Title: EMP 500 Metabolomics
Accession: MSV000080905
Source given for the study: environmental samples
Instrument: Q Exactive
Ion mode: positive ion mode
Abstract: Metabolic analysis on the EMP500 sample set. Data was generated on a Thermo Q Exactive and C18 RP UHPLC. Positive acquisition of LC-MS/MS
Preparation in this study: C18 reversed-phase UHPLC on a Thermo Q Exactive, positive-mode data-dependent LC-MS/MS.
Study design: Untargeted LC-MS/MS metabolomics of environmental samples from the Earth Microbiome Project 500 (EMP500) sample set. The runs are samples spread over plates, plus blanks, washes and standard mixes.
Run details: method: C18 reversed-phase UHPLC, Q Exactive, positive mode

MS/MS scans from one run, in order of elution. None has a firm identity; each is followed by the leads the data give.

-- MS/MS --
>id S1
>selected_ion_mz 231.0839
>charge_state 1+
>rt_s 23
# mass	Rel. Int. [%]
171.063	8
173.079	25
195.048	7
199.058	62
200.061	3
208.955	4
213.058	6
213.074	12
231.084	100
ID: Ion formula probably C8H16NaO6+. (p = 0.80).
Annotated peaks: 171.063 C6H12NaO4+ (C2H4O2 lost) | 173.079 C6H14NaO4+ (C2H2O2 lost) | 199.058 C7H12NaO5+ (CH4O lost) | 213.074 C8H14NaO5+ (H2O lost) | 231.084 precursor

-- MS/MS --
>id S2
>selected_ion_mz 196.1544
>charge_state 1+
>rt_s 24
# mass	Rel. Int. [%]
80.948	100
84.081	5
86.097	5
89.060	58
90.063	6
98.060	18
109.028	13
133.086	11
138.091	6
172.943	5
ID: Composition C8H22NO4+; not identified further. A better scan would help confirm this. Much of the strong signal is not assigned to this ion.

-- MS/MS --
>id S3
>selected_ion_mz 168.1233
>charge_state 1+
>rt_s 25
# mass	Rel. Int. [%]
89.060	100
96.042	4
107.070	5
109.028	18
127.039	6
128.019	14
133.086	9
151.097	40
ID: Likely Triethylene glycol, OCCOCCOCCO (C6H14O4, [M+NH4]+). (p = 0.78).
Chance of each structure for C6H14O4 [M+NH4]+: Triethylene glycol, OCCOCCOCCO (0.78) | something else (0.22)
Annotated peaks: 89.060 C4H9O2+ from *CCOCCO | 107.070 C4H11O3+ from *OCCOCCO | 151.097 C6H15O4+ (NH3 lost)
